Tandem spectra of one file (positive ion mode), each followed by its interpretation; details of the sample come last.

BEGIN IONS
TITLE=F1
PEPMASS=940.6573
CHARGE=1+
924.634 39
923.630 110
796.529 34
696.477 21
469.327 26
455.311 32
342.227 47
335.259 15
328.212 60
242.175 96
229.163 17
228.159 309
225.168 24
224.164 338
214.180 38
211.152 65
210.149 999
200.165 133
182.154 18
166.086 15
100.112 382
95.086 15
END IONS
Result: Ion C49H90N5O12+, likely [M+NH4]+ of C49H86N4O12; structure open. Eluted at 9.4 min.
Peak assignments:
100.112 C6H14N+
200.165 C11H22NO2+
210.149 C12H20NO2+
224.164 C13H22NO2+
228.159 C12H22NO3+
242.175 C13H24NO3+
328.212 C17H30NO5+
342.227 C18H32NO5+
923.630 C49H87N4O12+

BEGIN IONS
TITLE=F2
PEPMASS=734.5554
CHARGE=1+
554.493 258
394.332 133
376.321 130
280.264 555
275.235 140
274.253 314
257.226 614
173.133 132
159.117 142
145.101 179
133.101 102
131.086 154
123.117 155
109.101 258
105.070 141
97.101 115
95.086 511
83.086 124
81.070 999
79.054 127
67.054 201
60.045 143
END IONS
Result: Probably HexCer 37:4;O3, C43H77NO9, as [M+H-H2O]+. Eluted at 9.7 min.
Peak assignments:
60.045 C2H6NO+
67.054 C5H7+
79.054 C6H7+
81.070 C6H9+
83.086 C6H11+
95.086 C7H11+
97.101 C7H13+
105.070 C8H9+
109.101 C8H13+
123.117 C9H15+
131.086 C10H11+
133.101 C10H13+
145.101 C11H13+
159.117 C12H15+
173.133 C13H17+
257.226 C19H29+
274.253 C19H32N+
280.264 C18H34NO+
376.321 C24H42NO2+
394.332 C24H44NO3+
554.493 C37H64NO2+

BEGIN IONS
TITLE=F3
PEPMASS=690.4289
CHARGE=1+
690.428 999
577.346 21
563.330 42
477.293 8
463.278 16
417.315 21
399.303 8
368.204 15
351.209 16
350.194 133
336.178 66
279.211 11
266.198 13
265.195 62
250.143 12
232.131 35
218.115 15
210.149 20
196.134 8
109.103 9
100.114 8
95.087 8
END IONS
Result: Ion C35H61N3NaO9+, likely [M+Na]+ of C35H61N3O9; structure open. Class: Peptidomimetics. Eluted at 9.1 min.
Possible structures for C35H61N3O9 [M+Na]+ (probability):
Enniatin A1, CCC(C)C1C(=O)OC(C(C)C)C(=O)N(C)C(C(C)CC)C(=O)OC(C(C)C)C(=O)N(C)C(C(C)C)C(=O)OC(C(C)C)C(=O)N1C (33%)
CCC(C)C1OC(=O)C(C(C)C)N(C)C(=O)C(C(C)C)OC(=O)C(CC(C)C)N(C)C(=O)C(C(C)C)OC(=O)C(C(C)C)N(C)C1=O (8%)
CCC(C)C1C(=O)OC(C(C)C)C(=O)N(C)C(CC(C)C)C(=O)OC(C(C)C)C(=O)N(C)C(C(C)C)C(=O)OC(C(C)C)C(=O)N1C (6%)
Enniatin E, CCC(C)C1C(=O)OC(C(C)C)C(=O)N(C)C(C(C)C)C(=O)OC(C(C)C)C(=O)N(C)C(CC(C)C)C(=O)OC(C(C)C)C(=O)N1C (5%)
other (48%)
Peak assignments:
196.134 C11H18NO2+
210.149 C12H20NO2+
218.115 C11H17NNaO2+
232.131 C12H19NNaO2+
250.143 C14H20NO3+
265.195 C20H25+
279.211 C21H27+
463.278 C23H40N2NaO6+
477.293 C24H42N2NaO6+
563.330 C28H48N2NaO8+
690.428 precursor

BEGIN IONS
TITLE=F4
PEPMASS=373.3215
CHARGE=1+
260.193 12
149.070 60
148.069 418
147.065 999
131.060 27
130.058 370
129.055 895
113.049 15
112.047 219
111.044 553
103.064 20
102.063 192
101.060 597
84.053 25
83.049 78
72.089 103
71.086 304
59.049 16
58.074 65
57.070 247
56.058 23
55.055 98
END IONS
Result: Low-mass fragments fit 129.055 C6H9O3+, 111.044 C6H7O2+, 101.060 C5H9O2+, 83.049 C5H7O+, 71.086 C5H11+, 57.070 C4H9+, 55.055 C4H7+. Eluted at 9.3 min.

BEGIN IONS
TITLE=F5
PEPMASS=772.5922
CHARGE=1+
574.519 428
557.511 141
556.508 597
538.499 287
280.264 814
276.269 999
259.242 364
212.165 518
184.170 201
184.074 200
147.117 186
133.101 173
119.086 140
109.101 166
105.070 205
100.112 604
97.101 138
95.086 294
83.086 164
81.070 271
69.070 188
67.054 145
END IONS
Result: A weak lead: HexCer 37:2;O4, C43H81NO10, [M+H]+. Eluted at 9.1 min.
Peak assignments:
67.054 C5H7+
69.070 C5H9+
81.070 C6H9+
83.086 C6H11+
95.086 C7H11+
97.101 C7H13+
100.112 C6H14N+
105.070 C8H9+
109.101 C8H13+
119.086 C9H11+
133.101 C10H13+
147.117 C11H15+
184.074 C9H12O4+•
184.170 C11H22NO+
212.165 C12H22NO2+
259.242 C19H31+
276.269 C19H34N+
280.264 C18H34NO+
574.519 C37H68NO3+

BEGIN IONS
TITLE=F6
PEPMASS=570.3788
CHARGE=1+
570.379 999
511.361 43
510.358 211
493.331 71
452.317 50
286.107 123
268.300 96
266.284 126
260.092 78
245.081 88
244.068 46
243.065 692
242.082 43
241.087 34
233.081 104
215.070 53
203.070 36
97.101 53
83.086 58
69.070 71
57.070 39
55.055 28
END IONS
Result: Ion formula probably C34H52NO6+. Eluted at 9.1 min.
Peak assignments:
55.055 C4H7+
57.070 C4H9+
69.070 C5H9+
83.086 C6H11+
97.101 C7H13+
203.070 C12H11O3+
215.070 C13H11O3+
233.081 C13H13O4+
241.087 C15H13O3+
242.082 C14H12NO3+
243.065 C14H11O4+
245.081 C14H13O4+
260.092 C14H14NO4+
266.284 C18H36N+
268.300 C18H38N+
286.107 C16H16NO4+
452.317 C29H42NO3+
493.331 C32H45O4+
510.358 C32H48NO4+
570.379 precursor

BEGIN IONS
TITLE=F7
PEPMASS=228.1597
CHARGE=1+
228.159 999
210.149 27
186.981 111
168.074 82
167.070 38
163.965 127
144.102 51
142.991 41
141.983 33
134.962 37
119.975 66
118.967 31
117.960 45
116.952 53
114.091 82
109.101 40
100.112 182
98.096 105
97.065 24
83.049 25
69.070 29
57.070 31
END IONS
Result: Ion formula probably C12H22NO3+. May be an in-source fragment. Eluted at 9.1 min.

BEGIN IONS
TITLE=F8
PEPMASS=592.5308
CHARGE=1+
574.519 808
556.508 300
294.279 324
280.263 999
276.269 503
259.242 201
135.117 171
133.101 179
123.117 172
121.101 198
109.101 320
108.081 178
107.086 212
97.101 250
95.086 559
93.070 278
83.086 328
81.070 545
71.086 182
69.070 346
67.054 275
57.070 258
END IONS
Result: Ion formula probably C37H70NO4+. Eluted at 9.3 min.
Peak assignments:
57.070 C4H9+
67.054 C5H7+
69.070 C5H9+
71.086 C5H11+
81.070 C6H9+
83.086 C6H11+
93.070 C7H9+
95.086 C7H11+
97.101 C7H13+
107.086 C8H11+
108.081 C7H10N+
109.101 C8H13+
121.101 C9H13+
123.117 C9H15+
133.101 C10H13+
135.117 C10H15+
259.242 C19H31+
276.269 C19H34N+
280.263 C18H34NO+
294.279 C19H36NO+
556.508 C37H66NO2+
574.519 C37H68NO3+

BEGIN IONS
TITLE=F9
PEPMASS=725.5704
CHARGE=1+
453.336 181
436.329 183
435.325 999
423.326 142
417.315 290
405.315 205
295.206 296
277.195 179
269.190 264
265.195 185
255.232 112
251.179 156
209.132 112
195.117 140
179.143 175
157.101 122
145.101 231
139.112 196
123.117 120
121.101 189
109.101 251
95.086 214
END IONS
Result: Ranked ion formulas (unconfirmed): C46H77O6+ (score 0.67, explains 90%). The first would be C46H76O6 as [M+H]+. Under C46H77O6+: fragments: 453.336 C30H45O3+, 435.325 C30H43O2+, 423.326 C29H43O2+, 405.315 C29H41O+, 295.206 C21H27O+, 277.195 C21H25+, 269.190 C19H25O+, 265.195 C20H25+, 255.232 C16H31O2+, 251.179 C19H23+, 209.132 C16H17+, 195.117 C15H15+, 179.143 C12H19O+, 157.101 C12H13+, 145.101 C11H13+, 139.112 C9H15O+, 123.117 C9H15+, 121.101 C9H13+, 109.101 C8H13+, 95.086 C7H11+. Eluted at 9.0 min.

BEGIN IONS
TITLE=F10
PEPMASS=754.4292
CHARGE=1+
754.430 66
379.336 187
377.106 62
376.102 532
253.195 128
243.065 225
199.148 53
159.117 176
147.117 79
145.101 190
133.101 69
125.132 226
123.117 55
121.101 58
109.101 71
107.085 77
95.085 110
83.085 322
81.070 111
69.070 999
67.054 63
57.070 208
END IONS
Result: Ranked ion formulas (unconfirmed): C39H65NO11P+ (score 0.22, explains 100%). Low-mass fragments fit 159.117 C12H15+, 147.117 C11H15+, 145.101 C11H13+, 133.101 C10H13+, 125.132 C9H17+, 123.117 C9H15+, 121.101 C9H13+, 109.101 C8H13+, 107.085 C8H11+, 95.085 C7H11+, 83.085 C6H11+, 81.070 C6H9+, 69.070 C5H9+, 67.054 C5H7+, 57.070 C4H9+. Eluted at 9.3 min.

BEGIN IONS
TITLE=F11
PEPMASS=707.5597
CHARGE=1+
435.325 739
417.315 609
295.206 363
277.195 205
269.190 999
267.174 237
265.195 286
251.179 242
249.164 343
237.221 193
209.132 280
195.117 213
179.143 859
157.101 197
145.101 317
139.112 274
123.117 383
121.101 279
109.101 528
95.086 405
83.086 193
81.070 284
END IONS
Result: Ranked ion formulas (unconfirmed): C46H75O5+ (score 0.69, explains 100%). The first would be C46H74O5 as [M+H]+. Under C46H75O5+: fragment formulas: 435.325 C30H43O2+, 417.315 C30H41O+, 295.206 C21H27O+, 277.195 C21H25+, 269.190 C19H25O+, 267.174 C19H23O+, 265.195 C20H25+, 251.179 C19H23+, 249.164 C19H21+, 237.221 C16H29O+, 209.132 C16H17+, 195.117 C15H15+, 179.143 C12H19O+, 157.101 C12H13+, 145.101 C11H13+, 139.112 C9H15O+, 123.117 C9H15+, 121.101 C9H13+, 109.101 C8H13+, 95.086 C7H11+, 83.086 C6H11+, 81.070 C6H9+. Eluted at 9.0 min.

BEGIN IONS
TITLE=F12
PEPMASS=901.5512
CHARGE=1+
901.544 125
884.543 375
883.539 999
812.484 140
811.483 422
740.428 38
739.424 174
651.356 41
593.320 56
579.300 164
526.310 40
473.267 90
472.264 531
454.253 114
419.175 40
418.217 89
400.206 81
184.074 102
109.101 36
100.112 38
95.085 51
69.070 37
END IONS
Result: Neutral losses: H2O to 883.539. Low-mass fragments fit 95.085 C7H11+. Eluted at 9.1 min.

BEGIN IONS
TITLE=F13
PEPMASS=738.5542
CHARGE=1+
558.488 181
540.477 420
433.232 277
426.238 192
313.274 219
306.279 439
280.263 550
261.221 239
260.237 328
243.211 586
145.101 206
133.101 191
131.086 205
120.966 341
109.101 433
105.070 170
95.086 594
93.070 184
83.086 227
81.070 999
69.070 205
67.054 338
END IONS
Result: Ranked ion formulas (unconfirmed): C42H76NO9+ (score 0.27, explains 91%). Low-mass fragments fit 145.101 C11H13+, 133.101 C10H13+, 131.086 C10H11+, 109.101 C8H13+, 105.070 C8H9+, 95.086 C7H11+, 93.070 C7H9+, 83.086 C6H11+, 81.070 C6H9+, 69.070 C5H9+, 67.054 C5H7+. Eluted at 9.5 min.

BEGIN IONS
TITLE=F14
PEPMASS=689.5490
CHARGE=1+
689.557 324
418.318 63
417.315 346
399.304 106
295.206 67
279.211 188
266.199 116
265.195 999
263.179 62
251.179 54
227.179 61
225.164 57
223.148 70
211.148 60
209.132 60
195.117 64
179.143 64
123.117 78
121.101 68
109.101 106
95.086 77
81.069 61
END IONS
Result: Ranked ion formulas (unconfirmed): C46H73O4+ (score 0.30, explains 87%); C38H77N2O6S+ (score 0.10, explains 92%). Low-mass fragments fit 123.117 C9H15+, 121.101 C9H13+, 109.101 C8H13+, 95.086 C7H11+. Eluted at 9.0 min.

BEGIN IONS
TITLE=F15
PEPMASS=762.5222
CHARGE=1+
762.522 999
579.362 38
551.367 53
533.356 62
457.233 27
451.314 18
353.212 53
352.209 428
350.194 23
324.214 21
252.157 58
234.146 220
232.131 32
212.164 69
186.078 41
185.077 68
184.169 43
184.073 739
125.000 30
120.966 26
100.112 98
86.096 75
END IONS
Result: Low-mass fragments fit 100.112 C6H14N+, 86.096 C5H12N+. Eluted at 9.0 min.

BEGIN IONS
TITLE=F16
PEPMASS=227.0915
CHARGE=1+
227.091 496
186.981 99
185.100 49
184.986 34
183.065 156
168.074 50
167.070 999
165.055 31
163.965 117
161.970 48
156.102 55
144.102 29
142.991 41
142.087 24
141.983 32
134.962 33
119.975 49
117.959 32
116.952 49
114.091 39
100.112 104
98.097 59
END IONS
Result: Ion C11H15O5+, likely [M+H]+ of C11H14O5; structure open. Eluted at 9.0 min.
Peak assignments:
167.070 C9H11O3+
183.065 C9H11O4+
227.091 precursor

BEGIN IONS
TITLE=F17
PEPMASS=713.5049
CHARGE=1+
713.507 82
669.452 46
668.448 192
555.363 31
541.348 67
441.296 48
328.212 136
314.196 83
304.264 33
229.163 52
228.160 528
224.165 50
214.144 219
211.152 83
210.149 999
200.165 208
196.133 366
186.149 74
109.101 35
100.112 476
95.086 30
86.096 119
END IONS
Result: Ranked ion formulas (unconfirmed): C37H69N4O9+ (score 0.74, explains 90%). Under C37H69N4O9+: fragments: 668.448 C35H62N3O9+, 541.348 C28H49N2O8+, 441.296 C23H41N2O6+, 328.212 C17H30NO5+, 314.196 C16H28NO5+, 228.160 C12H22NO3+, 224.165 C13H22NO2+, 214.144 C11H20NO3+, 210.149 C12H20NO2+, 200.165 C11H22NO2+, 196.133 C11H18NO2+, 186.149 C10H20NO2+, 100.112 C6H14N+, 86.096 C5H12N+. Neutral losses: C2H7N to 668.448. Eluted at 9.1 min.

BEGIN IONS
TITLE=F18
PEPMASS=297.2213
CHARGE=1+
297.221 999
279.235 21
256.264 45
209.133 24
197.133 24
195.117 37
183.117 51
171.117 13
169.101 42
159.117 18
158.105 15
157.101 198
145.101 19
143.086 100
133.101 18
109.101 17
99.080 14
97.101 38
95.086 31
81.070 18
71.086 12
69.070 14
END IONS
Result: Ion C21H29O+, likely [M+H]+ of C21H28O; structure open. Eluted at 9.1 min.
Peak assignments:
69.070 C5H9+
71.086 C5H11+
81.070 C6H9+
95.086 C7H11+
97.101 C7H13+
99.080 C6H11O+
109.101 C8H13+
133.101 C10H13+
143.086 C11H11+
145.101 C11H13+
157.101 C12H13+
159.117 C12H15+
169.101 C13H13+
171.117 C13H15+
183.117 C14H15+
195.117 C15H15+
197.133 C15H17+
209.133 C16H17+
297.221 precursor

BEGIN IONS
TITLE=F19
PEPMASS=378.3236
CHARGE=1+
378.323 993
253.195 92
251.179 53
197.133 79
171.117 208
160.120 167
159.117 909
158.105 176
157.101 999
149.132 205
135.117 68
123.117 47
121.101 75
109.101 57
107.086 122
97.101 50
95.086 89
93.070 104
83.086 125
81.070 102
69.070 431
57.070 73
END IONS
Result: Ion formula probably C28H41+. The selected precursor is its M+1 isotope peak. Eluted at 9.7 min.

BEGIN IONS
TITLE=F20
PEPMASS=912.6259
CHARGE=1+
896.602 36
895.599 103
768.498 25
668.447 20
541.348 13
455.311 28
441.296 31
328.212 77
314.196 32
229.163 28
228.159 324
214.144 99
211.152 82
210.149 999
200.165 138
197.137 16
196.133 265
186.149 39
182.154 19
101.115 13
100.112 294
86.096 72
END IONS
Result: [M+NH4]+ of C47H82N4O12; a weak lead is CC(C)CC1C(=O)OC(C(C)C)C(=O)N(C)C(CC(C)C)C(=O)OC(C(C)C)C(=O)N(C)C(C(C)C)C(=O)OC(C(C)C)C(=O)N(C)C(CC(C)C)C(=O)OC(C(C)C)C(=O)N1C or something close to it. Eluted at 9.0 min.
Possible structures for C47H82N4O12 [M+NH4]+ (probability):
CC(C)CC1C(=O)OC(C(C)C)C(=O)N(C)C(CC(C)C)C(=O)OC(C(C)C)C(=O)N(C)C(C(C)C)C(=O)OC(C(C)C)C(=O)N(C)C(CC(C)C)C(=O)OC(C(C)C)C(=O)N1C (18%)
other (82%)
Peak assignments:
86.096 C5H12N+
100.112 C6H14N+
196.133 C11H18NO2+
200.165 C11H22NO2+
210.149 C12H20NO2+
214.144 C11H20NO3+
228.159 C12H22NO3+
328.212 C17H30NO5+
895.599 C47H83N4O12+

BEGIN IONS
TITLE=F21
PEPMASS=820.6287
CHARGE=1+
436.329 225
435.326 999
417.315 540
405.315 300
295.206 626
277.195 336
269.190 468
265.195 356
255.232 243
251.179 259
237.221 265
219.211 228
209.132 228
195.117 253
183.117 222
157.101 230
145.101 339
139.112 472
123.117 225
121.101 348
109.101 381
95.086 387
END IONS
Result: Low-mass fragments fit 157.101 C12H13+, 145.101 C11H13+, 139.112 C9H15O+, 123.117 C9H15+, 121.101 C9H13+, 109.101 C8H13+, 95.086 C7H11+. Eluted at 9.0 min.

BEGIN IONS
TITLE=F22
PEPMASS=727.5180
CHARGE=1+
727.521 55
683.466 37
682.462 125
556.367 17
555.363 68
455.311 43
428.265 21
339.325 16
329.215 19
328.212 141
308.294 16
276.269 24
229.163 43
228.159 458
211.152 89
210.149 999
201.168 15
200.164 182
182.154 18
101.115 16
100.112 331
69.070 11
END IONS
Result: Ion formula probably C38H71N4O9+. Eluted at 9.5 min.
Peak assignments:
100.112 C6H14N+
200.164 C11H22NO2+
210.149 C12H20NO2+
228.159 C12H22NO3+
328.212 C17H30NO5+
455.311 C24H43N2O6+
555.363 C29H51N2O8+
682.462 C36H64N3O9+
727.521 precursor

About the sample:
Source: Alternaria
MS platform: Q Exactive
Study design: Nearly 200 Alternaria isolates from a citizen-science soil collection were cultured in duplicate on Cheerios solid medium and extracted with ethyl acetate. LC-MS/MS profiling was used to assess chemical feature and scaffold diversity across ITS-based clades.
Extract: ethyl acetate
Material: fungal culture extract
Time: 3 weeks
Method: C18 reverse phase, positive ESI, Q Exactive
Dataset: Chemical and Genetic Fungal Diversity
